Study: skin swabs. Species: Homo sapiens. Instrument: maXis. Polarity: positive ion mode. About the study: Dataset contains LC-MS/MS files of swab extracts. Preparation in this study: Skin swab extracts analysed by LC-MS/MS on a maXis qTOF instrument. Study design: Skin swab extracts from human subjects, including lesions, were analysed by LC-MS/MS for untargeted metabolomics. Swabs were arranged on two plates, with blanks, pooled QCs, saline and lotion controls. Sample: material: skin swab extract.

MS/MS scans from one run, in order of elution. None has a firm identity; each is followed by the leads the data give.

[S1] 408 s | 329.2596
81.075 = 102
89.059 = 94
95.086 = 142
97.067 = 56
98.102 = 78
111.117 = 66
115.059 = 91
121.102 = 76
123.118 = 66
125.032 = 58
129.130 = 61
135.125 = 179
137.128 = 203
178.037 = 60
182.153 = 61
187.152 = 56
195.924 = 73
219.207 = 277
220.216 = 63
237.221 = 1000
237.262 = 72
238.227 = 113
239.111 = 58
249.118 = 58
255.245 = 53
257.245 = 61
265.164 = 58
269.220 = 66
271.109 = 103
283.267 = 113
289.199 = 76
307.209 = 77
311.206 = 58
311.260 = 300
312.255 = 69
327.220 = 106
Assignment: Fragments with one fitting formula: 123.118 C9H15+, 121.102 C9H13+, 111.117 C8H15+, 95.086 C7H11+, 89.059 C4H9O2+.

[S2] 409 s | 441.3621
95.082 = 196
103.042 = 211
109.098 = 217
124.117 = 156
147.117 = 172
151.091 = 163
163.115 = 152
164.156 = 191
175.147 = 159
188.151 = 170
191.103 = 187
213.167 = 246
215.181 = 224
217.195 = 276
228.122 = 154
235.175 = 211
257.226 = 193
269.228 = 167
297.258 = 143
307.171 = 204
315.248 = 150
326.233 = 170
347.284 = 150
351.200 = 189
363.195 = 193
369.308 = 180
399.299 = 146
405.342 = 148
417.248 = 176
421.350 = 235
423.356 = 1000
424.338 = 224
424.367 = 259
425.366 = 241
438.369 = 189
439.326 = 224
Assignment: Mass differences fit NH3 to 424.338, 2 H2O to 405.342.

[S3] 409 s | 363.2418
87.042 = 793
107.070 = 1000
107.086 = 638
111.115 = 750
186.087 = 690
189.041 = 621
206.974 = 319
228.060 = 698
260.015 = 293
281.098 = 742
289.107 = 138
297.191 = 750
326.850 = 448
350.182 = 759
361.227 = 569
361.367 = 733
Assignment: Fragments with one fitting formula: 111.115 C8H15+, 107.086 C8H11+, 107.070 C4H11O3+, 87.042 C4H7O2+.

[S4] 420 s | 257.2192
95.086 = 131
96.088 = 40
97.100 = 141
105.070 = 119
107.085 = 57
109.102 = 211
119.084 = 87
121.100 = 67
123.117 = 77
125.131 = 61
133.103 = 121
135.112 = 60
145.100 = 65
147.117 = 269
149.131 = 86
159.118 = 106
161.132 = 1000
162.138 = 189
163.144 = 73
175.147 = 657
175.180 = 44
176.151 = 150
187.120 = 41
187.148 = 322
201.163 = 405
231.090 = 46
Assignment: Fragments with one fitting formula: 125.131 C9H17+, 97.100 C7H13+.

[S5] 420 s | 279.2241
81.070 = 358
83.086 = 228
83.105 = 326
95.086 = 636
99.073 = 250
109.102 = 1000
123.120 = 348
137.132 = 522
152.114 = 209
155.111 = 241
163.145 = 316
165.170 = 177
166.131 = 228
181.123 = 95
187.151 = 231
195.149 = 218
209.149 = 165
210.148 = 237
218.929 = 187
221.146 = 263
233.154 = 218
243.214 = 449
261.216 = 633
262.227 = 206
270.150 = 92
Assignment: No annotation.

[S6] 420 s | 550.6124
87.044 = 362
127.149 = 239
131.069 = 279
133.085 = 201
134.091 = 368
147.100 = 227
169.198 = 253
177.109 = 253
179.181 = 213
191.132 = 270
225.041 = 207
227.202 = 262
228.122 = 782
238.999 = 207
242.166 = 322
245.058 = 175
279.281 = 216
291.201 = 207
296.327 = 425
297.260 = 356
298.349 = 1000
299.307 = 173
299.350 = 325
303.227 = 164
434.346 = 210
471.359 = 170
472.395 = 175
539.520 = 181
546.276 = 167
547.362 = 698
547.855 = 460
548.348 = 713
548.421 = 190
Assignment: Fragments with one fitting formula: 127.149 C9H19+, 87.044 C4H7O2+.

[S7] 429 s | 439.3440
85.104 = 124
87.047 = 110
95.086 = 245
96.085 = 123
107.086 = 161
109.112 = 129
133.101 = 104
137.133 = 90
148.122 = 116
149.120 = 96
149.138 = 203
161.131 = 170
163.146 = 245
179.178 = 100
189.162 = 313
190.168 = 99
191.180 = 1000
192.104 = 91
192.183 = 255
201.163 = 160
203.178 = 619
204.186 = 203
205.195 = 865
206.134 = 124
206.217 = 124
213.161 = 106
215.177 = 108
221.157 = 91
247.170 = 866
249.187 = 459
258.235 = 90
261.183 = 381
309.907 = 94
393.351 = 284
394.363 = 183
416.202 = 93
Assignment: Fragments with one fitting formula: 149.138 C5H17N4O+, 137.133 C10H17+, 95.086 C7H11+.

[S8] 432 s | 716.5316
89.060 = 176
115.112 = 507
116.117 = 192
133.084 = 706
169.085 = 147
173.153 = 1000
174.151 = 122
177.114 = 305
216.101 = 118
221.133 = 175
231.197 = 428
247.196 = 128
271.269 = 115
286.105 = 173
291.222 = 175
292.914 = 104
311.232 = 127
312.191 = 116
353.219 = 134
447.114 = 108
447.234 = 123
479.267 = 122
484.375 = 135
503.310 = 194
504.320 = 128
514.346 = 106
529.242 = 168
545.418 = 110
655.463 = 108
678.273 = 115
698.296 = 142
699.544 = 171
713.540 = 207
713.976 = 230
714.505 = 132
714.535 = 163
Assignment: Fragments with one fitting formula: 89.060 C4H9O2+. Formula candidates: C39H74NO10+ 0.13.

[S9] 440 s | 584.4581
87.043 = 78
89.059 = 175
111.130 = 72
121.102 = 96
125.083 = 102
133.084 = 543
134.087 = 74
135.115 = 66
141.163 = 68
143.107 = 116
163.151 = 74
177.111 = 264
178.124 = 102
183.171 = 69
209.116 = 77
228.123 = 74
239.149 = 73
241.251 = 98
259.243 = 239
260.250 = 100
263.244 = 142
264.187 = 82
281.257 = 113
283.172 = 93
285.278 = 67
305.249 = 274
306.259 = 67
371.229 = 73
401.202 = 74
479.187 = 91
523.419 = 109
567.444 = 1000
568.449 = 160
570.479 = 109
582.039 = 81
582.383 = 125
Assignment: Fragments with one fitting formula: 141.163 C10H21+, 121.102 C9H13+, 89.059 C4H9O2+, 87.043 C4H7O2+.

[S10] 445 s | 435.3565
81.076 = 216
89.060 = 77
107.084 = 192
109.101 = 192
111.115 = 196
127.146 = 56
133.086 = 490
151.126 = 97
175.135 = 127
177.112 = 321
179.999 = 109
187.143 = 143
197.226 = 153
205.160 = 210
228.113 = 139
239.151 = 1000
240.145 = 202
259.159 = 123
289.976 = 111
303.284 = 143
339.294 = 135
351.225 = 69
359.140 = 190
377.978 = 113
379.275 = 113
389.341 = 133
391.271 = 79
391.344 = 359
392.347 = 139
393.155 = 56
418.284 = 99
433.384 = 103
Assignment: Fragments with one fitting formula: 127.146 C9H19+, 111.115 C8H15+, 89.060 C4H9O2+. Formula candidates: C26H47N2O3+ 0.32.

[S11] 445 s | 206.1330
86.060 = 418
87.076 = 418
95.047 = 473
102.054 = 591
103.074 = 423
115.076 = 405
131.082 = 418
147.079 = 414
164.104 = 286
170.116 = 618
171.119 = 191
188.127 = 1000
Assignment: Fragments with one fitting formula: 86.060 C4H8NO+.

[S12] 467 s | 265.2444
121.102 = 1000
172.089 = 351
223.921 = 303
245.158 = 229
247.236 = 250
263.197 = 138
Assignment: Mass differences fit H2O to 247.236.

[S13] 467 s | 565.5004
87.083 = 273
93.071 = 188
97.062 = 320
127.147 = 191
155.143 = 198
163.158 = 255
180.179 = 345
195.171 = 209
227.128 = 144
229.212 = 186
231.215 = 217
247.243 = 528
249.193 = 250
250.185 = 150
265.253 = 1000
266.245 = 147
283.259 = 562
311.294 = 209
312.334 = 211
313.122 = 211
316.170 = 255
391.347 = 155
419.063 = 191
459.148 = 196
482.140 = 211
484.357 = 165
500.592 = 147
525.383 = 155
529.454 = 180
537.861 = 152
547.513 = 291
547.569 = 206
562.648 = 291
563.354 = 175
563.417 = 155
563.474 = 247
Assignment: Fragments with one fitting formula: 127.147 C9H19+, 93.071 C7H9+.

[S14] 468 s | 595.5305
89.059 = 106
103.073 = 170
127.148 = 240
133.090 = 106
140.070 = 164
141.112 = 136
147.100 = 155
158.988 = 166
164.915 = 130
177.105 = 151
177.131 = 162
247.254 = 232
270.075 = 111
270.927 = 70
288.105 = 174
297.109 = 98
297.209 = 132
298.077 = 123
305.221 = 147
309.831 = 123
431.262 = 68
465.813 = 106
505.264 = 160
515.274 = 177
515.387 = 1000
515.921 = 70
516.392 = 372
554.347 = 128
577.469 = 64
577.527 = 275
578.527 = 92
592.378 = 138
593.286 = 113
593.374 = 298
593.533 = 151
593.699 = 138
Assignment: Fragments with one fitting formula: 127.148 C9H19+, 89.059 C4H9O2+.

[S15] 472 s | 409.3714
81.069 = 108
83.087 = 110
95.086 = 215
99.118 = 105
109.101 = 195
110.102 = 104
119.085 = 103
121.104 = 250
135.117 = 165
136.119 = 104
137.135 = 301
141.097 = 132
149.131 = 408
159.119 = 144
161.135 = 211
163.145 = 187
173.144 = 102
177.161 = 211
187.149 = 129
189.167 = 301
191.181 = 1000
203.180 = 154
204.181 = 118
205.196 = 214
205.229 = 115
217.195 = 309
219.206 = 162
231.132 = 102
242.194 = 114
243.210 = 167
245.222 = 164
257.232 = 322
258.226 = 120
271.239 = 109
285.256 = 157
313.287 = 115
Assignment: Fragments with one fitting formula: 135.117 C10H15+, 99.118 C7H15+, 95.086 C7H11+, 83.087 C6H11+.

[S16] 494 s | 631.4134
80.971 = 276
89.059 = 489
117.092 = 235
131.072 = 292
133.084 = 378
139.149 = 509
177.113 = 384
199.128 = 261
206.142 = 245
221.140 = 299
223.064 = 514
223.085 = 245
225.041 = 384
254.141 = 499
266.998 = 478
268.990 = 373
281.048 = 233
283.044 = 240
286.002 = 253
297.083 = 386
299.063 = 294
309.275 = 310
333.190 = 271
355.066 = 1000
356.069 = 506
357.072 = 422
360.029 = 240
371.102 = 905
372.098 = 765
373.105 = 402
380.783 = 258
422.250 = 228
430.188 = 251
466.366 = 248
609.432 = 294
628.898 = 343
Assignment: Fragments with one fitting formula: 139.149 C10H19+, 89.059 C4H9O2+.
